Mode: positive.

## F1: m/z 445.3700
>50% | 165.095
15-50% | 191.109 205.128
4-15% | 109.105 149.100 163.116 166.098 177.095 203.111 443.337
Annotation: Tentative composition C29H49O3+. A better scan would help confirm this. Much of the strong signal is not assigned to this ion. Observed at 8.2 min.

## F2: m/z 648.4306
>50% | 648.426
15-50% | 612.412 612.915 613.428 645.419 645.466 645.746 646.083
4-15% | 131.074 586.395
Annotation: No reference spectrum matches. Formula: undetermined. Neutral losses: 2 H2O to 612.412. Observed at 8.3 min.

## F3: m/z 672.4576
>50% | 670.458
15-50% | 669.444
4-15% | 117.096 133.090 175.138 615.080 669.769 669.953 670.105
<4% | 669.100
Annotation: Tentative composition C32H66NO13+. This spectrum alone may not be enough to confirm it. Much of the strong signal is not assigned to this ion. Observed at 8.8 min.

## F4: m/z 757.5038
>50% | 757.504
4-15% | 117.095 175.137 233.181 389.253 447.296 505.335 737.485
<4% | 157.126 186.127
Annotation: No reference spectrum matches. Formula: undetermined. Observed at 8.9 min.

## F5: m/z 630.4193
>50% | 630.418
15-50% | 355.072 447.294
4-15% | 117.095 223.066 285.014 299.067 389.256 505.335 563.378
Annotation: Reads as siloxane background ion. A better scan would help confirm this. Observed at 9.0 min.

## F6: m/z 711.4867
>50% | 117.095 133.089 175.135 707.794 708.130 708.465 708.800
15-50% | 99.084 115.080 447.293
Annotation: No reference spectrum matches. Formula: undetermined. Observed at 9.2 min.

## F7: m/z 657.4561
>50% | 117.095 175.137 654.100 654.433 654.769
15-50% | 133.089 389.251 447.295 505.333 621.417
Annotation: Tentative composition C34H66NaO10+. This spectrum alone may not be enough to confirm it. Much of the strong signal is not assigned to this ion. Observed at 9.5 min.

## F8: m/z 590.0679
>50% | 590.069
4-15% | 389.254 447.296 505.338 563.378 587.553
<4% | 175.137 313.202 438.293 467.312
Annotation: Reads as inorganic or metal-containing ion. A better scan would help confirm this. Observed at 10.0 min.

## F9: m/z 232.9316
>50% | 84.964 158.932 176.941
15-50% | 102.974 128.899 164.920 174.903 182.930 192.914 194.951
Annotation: Reads as inorganic or metal-containing ion. Observed at 12.5 min.

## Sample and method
Source: Mus musculus
Acquired on: impact
Time: day 14 post-infection
Method: LC-MS C18 positive ESI, maXis Impact
Material: feces
Latitude and longitude as deposited: 32.84 N, 117.26 W
Treatment: uninfected control
Health: healthy
Extract: 50% methanol
Infection phase: post
Keywords: Chagas, fecal, Trypanosoma cruzi
Repository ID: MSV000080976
